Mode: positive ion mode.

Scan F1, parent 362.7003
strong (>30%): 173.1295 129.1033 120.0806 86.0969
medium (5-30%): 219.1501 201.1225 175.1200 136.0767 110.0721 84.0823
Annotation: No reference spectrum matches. No formula scored well. By mass alone: 136.0767 C8H10NO+, 129.1033 C6H13N2O+, 120.0806 C8H10N+, 86.0969 C5H12N+. Often a marker: 136.0767 (tyrosine immonium), 120.0806 (phenylalanine immonium), 86.0969 (leucine or isoleucine immonium); isomers are possible. RT = 222 s

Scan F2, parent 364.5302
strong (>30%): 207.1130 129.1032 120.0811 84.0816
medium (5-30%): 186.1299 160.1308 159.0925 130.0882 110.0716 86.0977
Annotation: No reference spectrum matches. No formula scored well. By mass alone: 159.0925 C10H11N2+, 129.1032 C6H13N2O+, 120.0811 C8H10N+, 110.0716 C5H8N3+, 84.0816 C5H10N+. Often a marker: 120.0811 (phenylalanine immonium), 110.0716 (histidine immonium), 84.0816 (lysine or pipecolate immonium); isomers are possible. RT = 226 s

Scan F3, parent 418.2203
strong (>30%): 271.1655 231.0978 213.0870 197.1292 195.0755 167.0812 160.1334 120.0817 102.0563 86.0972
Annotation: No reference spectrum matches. No formula scored well. By mass alone: 120.0817 C8H10N+, 86.0972 C5H12N+. Often a marker: 120.0817 (phenylalanine immonium), 86.0972 (leucine or isoleucine immonium); isomers are possible. RT = 226 s

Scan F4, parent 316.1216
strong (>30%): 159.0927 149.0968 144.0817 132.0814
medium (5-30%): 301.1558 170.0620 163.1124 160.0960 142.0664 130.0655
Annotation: Best ion formula, uncertain: C17H19ClN3O+. Estimated probability 0.54. RT = 227 s.
Peaks:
- 130.0655 = C9H8N+
- 132.0814 = C9H10N+
- 142.0664 = C10H8N+
- 144.0817 = C10H10N+
- 149.0968 = C10H13O+
- 159.0927 = C10H11N2+
- 163.1124 = C11H15O+
- 170.0620 = C8H11ClN2+•

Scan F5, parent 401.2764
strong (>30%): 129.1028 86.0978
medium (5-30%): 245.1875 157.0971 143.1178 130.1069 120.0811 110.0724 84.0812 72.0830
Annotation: Ion C19H37N4O5+, likely [M+H]+ of C19H36N4O5; structure open. Estimated probability 0.88. RT = 229 s.
Peaks:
- 84.0812 = C5H10N+
- 110.0724 = C5H8N3+
- 120.0811 = C8H10N+
- 129.1028 = C6H13N2O+
- 143.1178 = C7H15N2O+
- 157.0971 = C7H13N2O2+
- 245.1875 = C12H25N2O3+

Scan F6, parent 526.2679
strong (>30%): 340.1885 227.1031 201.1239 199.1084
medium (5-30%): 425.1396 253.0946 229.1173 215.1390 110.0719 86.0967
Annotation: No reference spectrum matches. No formula scored well. By mass alone: 86.0967 C5H12N+. Often a marker: 86.0967 (leucine or isoleucine immonium); isomers are possible. RT = 229 s

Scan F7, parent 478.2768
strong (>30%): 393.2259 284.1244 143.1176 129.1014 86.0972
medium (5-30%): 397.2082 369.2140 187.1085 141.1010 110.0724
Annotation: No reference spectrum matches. No formula scored well. By mass alone: 86.0972 C5H12N+. Often a marker: 86.0972 (leucine or isoleucine immonium); isomers are possible. RT = 230 s

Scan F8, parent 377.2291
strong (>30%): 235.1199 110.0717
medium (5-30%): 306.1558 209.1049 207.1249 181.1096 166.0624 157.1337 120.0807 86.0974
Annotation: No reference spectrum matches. No formula scored well. By mass alone: 120.0807 C8H10N+, 110.0717 C5H8N3+, 86.0974 C5H12N+. Often a marker: 120.0807 (phenylalanine immonium), 110.0717 (histidine immonium), 86.0974 (leucine or isoleucine immonium); isomers are possible. RT = 230 s

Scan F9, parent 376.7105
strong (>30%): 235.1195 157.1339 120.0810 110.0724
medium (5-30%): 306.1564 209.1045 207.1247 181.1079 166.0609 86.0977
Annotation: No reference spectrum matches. No formula scored well. By mass alone: 166.0609 C7H8N3O2+, 157.1339 C8H17N2O+, 120.0810 C8H10N+. Often a marker: 120.0810 (phenylalanine immonium); isomers are possible. RT = 231 s

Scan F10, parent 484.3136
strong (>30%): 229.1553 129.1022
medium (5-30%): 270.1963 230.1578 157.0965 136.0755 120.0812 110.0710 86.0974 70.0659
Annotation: Best ion formula, uncertain: C23H42N5O6+. The call may need more than this one scan. Estimated probability 0.65. RT = 234 s.
Peaks:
- 70.0659 = C4H8N+
- 86.0974 = C5H12N+
- 110.0710 = C5H8N3+
- 120.0812 = C8H10N+
- 129.1022 = C6H13N2O+
- 136.0755 = C8H10NO+
- 229.1553 = C11H21N2O3+

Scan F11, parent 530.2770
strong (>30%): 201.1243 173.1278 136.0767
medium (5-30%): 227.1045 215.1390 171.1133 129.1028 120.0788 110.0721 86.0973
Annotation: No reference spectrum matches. No formula scored well. By mass alone: 171.1133 C8H15N2O2+, 136.0767 C8H10NO+, 129.1028 C6H13N2O+, 86.0973 C5H12N+. Often a marker: 136.0767 (tyrosine immonium), 86.0973 (leucine or isoleucine immonium); isomers are possible. RT = 236 s

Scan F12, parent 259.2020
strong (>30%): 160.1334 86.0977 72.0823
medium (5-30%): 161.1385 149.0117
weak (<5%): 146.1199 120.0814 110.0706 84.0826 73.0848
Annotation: The ion is C13H27N2O3+. This scan alone may not settle the call. RT = 237 s

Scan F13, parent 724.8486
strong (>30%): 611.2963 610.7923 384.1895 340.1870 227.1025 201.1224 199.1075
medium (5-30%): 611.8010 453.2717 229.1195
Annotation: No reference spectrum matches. No formula scored well. RT = 242 s

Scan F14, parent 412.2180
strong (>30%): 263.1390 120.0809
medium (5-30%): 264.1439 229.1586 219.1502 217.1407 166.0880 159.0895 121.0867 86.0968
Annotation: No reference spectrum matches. No formula scored well. By mass alone: 120.0809 C8H10N+, 86.0968 C5H12N+. Often a marker: 120.0809 (phenylalanine immonium), 86.0968 (leucine or isoleucine immonium); isomers are possible. RT = 251 s

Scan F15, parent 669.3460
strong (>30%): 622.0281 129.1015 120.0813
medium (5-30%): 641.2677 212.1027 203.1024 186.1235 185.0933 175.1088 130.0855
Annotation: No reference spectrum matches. No formula scored well. By mass alone: 120.0813 C8H10N+. Often a marker: 120.0813 (phenylalanine immonium); isomers are possible. RT = 252 s

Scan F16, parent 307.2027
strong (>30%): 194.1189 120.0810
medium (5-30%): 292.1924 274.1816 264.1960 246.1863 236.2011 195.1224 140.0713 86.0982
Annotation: Ion C17H27N2O3+, likely [M+H]+ of C17H26N2O3; structure open. Likely class: Carboxylic acids and derivatives. This scan alone may not settle the call. Estimated probability 0.80. RT = 271 s.
Candidates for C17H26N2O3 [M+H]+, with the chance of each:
- CCOC(=O)C(CC(C)C)NC(=O)C(N)Cc1ccccc1 (in silico) 14%
- other 86%
Peaks:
- 120.0810 = C8H10N+
- 140.0713 = C7H10NO2+
- 194.1189 = C11H16NO2+
- 236.2011 = C15H26NO+ (loss of C2HNO2)
- 246.1863 = C16H24NO+ (loss of CH3NO2)
- 264.1960 = C16H26NO2+ (loss of HNCO)

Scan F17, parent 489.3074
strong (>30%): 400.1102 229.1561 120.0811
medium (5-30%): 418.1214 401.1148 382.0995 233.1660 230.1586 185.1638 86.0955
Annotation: Best ion formula, uncertain: C26H41N4O5+. Some main peaks are unassigned, so the spectrum may be mixed. RT = 271 s

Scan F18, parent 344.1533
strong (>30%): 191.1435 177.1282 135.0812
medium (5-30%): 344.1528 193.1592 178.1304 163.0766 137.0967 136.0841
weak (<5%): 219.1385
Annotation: Best ion formula, uncertain: C16H26NO5S+. Estimated probability 0.79. RT = 272 s.
Peaks:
- 135.0812 = C9H11O+
- 137.0967 = C9H13O+
- 163.0766 = C10H11O2+
- 177.1282 = C12H17O+
- 191.1435 = C13H19O+
- 193.1592 = C13H21O+
- 219.1385 = C14H19O2+
- 344.1528 = C16H26NO5S+ (precursor)

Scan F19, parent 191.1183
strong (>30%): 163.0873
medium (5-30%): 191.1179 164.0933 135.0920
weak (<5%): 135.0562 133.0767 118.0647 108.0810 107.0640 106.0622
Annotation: Ion C11H15N2O+, likely [M+H]+ of C11H14N2O; structure open. Estimated probability 0.87. RT = 275 s.
Peaks:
- 108.0810 = C7H10N+ (loss of C4H5NO)
- 135.0920 = C8H11N2+ (loss of C3H4O)
- 163.0873 = C9H11N2O+ (loss of C2H4)
- 191.1179 = C11H15N2O+ (precursor)

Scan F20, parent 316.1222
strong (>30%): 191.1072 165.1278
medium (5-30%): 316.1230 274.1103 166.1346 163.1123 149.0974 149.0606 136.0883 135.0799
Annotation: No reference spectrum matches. Tentative formulas, best first: C14H22NO5S+ (73% of fragment height). By mass alone: 165.1278 C11H17O+, 163.1123 C11H15O+. RT = 281 s

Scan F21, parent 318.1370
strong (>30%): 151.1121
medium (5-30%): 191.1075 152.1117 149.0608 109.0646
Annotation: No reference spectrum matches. Tentative formulas, best first: C17H21ClN3O+ (84% of fragment height); C14H24NO5S+ (84% of fragment height). Top candidate: [M+H]+ of C17H20ClN3O. Assuming C17H21ClN3O+: peaks explained: 151.1121 C10H15O+, 109.0646 C7H9O+. RT = 285 s

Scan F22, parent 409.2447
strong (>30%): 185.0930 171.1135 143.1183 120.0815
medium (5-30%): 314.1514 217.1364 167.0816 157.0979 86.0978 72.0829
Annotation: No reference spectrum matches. Tentative formulas, best first: C20H33N4O5+ (70% of fragment height). By mass alone: 171.1135 C8H15N2O2+, 157.0979 C7H13N2O2+, 143.1183 C7H15N2O+, 120.0815 C8H10N+. Often a marker: 120.0815 (phenylalanine immonium); isomers are possible. RT = 287 s

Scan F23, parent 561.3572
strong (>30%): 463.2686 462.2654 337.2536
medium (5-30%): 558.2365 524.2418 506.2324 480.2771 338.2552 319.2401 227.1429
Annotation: Ion C28H53N2O7S+, likely [M+NH4]+ of C28H49NO7S; structure open. Likely class: Steroids and steroid derivatives. Estimated probability 0.82. RT = 294 s.
Peaks:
- 227.1429 = C16H19O+
- 319.2401 = C19H31N2O2+
- 337.2536 = C16H37N2O3S+
- 480.2771 = C26H42NO5S+ (loss of C2H11NO2)

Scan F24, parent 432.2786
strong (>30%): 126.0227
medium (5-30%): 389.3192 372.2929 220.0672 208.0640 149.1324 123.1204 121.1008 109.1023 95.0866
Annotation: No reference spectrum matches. No formula scored well. By mass alone: 149.1324 C11H17+, 121.1008 C9H13+. RT = 318 s

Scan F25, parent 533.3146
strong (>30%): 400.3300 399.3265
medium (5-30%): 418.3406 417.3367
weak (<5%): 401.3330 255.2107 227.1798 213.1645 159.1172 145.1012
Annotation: The ion is C27H49O8S+. RT = 322 s

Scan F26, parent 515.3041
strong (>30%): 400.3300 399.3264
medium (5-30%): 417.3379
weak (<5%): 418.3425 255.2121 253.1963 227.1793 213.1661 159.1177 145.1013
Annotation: The ion is C27H47O7S+. Another ion of the same compound would help confirm this. RT = 323 s

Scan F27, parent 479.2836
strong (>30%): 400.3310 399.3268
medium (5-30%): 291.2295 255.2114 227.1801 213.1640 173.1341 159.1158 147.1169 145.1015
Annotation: Ion C27H43O5S+, likely [M+H-2H2O]+ of C27H46O7S; structure open. Likely class: Steroids and steroid derivatives. Estimated probability 0.80. RT = 325 s.
Peaks:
- 145.1015 = C11H13+
- 147.1169 = C11H15+
- 213.1640 = C16H21+
- 227.1801 = C17H23+
- 255.2114 = C19H27+
- 399.3268 = C27H43O2+ (loss of SO3)

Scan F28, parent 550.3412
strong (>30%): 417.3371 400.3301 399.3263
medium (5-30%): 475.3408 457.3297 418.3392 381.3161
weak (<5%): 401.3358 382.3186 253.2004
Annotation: The ion is C27H52NO8S+. Another ion of the same compound would help confirm this. RT = 326 s

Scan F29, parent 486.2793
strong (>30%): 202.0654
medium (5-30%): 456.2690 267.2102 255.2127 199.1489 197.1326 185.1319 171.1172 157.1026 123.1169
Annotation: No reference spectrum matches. No formula scored well. Losses from the precursor: CH2O to 456.2690. By mass alone: 171.1172 C13H15+, 123.1169 C9H15+. RT = 336 s

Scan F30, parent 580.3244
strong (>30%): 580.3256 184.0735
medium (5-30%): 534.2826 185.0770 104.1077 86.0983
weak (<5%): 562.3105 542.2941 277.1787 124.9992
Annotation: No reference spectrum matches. Tentative formulas, best first: C29H46N3O9+ (77% of fragment height). By mass alone: 104.1077 C5H14NO+. Often a marker: 104.1077 (choline); isomers are possible. RT = 336 s

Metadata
Source given for the study: food metagenome
Mass spectrometer: maXis
Study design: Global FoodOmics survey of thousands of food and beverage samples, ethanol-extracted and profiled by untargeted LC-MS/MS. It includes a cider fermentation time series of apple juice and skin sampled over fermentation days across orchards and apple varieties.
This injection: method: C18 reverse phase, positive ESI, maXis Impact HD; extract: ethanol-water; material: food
Data set: GFOP - Food - Plate1-26;28
MassIVE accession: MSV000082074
